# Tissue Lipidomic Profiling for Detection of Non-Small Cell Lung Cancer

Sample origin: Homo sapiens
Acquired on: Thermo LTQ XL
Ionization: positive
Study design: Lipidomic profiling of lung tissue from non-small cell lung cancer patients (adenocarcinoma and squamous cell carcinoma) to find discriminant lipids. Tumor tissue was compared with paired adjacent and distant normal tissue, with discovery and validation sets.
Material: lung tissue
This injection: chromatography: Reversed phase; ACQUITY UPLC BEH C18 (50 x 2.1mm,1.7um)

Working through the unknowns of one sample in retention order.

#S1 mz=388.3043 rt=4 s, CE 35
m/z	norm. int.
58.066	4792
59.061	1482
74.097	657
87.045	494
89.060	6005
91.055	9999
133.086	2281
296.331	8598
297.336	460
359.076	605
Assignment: Fragments with one fitting formula: 133.086 C6H13O3+, 91.055 C7H7+. The spectrum may be mixed.

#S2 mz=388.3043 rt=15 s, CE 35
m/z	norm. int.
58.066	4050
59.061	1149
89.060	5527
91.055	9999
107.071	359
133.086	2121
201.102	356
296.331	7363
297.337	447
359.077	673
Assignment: Fragments with one fitting formula: 133.086 C6H13O3+, 91.055 C7H7+. The spectrum may be mixed.

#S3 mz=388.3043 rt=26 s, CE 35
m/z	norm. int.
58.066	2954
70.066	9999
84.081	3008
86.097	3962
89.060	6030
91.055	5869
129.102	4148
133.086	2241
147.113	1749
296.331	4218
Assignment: Fragments with one fitting formula: 147.113 C6H15N2O2+, 133.086 C6H13O3+, 129.102 C6H13N2O+, 91.055 C7H7+.

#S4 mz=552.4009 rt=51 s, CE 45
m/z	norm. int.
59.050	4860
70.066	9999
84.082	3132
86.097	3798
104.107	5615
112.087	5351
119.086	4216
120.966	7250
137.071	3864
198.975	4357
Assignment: Tentative composition C28H59NO7P+. A better scan would help confirm this. Confidence 0.79.
Fragment ions: m/z 119.086 C9H11+; m/z 104.107 C5H14NO+; m/z 86.097 C5H12N+; m/z 84.082 C5H10N+; m/z 70.066 C4H8N+

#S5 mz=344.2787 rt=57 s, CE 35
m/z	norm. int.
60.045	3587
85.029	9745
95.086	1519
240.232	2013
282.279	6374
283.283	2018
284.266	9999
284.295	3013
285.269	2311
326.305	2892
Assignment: Tentative composition C19H38NO4+. Likely class: Fatty Acyls. Confidence 0.84.
Fragment ions: m/z 282.279 C18H36NO+ loss of CH2O3; m/z 240.232 C15H30NO+; m/z 95.086 C7H11+; m/z 85.029 C4H5O2+; m/z 60.045 C2H6NO+

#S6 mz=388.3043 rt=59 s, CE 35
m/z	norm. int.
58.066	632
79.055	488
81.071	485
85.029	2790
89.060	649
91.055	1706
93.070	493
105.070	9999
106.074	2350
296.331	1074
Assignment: Fragments with one fitting formula: 105.070 C8H9+, 91.055 C7H7+, 89.060 C4H9O2+. Tentative formulas, best first: C21H42NO5+ (score 0.23, explains 51%).

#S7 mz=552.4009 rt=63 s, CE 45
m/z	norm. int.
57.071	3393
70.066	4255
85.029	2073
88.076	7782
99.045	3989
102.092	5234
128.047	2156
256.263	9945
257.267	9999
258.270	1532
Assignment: Fragments with one fitting formula: 102.092 C5H12NO+, 99.045 C5H7O2+, 88.076 C4H10NO+, 85.029 C4H5O2+.

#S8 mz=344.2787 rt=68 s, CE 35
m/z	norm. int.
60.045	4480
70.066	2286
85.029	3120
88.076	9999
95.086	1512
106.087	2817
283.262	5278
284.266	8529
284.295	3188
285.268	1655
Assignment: Tentative composition C19H38NO4+. Confidence 0.52.
Fragment ions: m/z 283.262 C18H35O2+ loss of CH3NO2; m/z 106.087 C4H12NO2+; m/z 95.086 C7H11+; m/z 88.076 C4H10NO+; m/z 85.029 C4H5O2+; m/z 70.066 C4H8N+; m/z 60.045 C2H6NO+

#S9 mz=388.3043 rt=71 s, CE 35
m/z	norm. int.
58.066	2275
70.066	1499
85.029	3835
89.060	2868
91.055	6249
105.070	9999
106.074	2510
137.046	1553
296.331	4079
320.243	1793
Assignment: Fragments with one fitting formula: 137.046 C5H5N4O+, 105.070 C8H9+, 91.055 C7H7+, 89.060 C4H9O2+. Tentative formulas, best first: C21H42NO5+ (score 0.29, explains 56%).

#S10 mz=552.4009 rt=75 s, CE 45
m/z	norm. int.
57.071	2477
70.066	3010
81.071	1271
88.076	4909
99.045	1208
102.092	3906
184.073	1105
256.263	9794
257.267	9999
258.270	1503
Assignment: Fragments with one fitting formula: 102.092 C5H12NO+, 99.045 C5H7O2+, 88.076 C4H10NO+.

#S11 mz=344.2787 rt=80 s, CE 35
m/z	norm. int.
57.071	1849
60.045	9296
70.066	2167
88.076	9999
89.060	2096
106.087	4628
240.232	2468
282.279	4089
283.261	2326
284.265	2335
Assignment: Tentative composition C19H38NO4+. Confidence 0.52.
Fragment ions: m/z 282.279 C18H36NO+ loss of CH2O3; m/z 240.232 C15H30NO+; m/z 106.087 C4H12NO2+; m/z 88.076 C4H10NO+; m/z 70.066 C4H8N+; m/z 60.045 C2H6NO+

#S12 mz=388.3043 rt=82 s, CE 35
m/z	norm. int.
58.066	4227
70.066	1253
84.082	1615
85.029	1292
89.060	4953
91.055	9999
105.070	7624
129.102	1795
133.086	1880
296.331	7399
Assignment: Fragments with one fitting formula: 133.086 C6H13O3+, 129.102 C6H13N2O+, 105.070 C8H9+, 91.055 C7H7+, 85.029 C4H5O2+. Tentative formulas, best first: C21H42NO5+ (score 0.43, explains 51%).

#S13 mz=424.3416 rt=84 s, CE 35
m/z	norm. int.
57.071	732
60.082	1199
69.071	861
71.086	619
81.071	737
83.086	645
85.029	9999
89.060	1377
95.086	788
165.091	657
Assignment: Tentative composition C25H46NO4+. The call may need more than this one scan. Confidence 0.84.
Fragment ions: m/z 165.091 C10H13O2+; m/z 95.086 C7H11+; m/z 85.029 C4H5O2+; m/z 83.086 C6H11+; m/z 81.071 C6H9+; m/z 71.086 C5H11+; m/z 69.071 C5H9+; m/z 60.082 C3H10N+

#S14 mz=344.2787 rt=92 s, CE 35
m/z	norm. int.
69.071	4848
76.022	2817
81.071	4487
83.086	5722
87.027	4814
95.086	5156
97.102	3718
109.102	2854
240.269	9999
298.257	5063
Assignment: Fragments with one fitting formula: 109.102 C8H13+, 97.102 C7H13+, 95.086 C7H11+.

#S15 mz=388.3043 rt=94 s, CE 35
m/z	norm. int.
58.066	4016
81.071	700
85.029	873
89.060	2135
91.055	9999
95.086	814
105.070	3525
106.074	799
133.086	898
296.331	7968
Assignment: Fragments with one fitting formula: 133.086 C6H13O3+, 105.070 C8H9+, 95.086 C7H11+, 91.055 C7H7+, 89.060 C4H9O2+, 85.029 C4H5O2+.
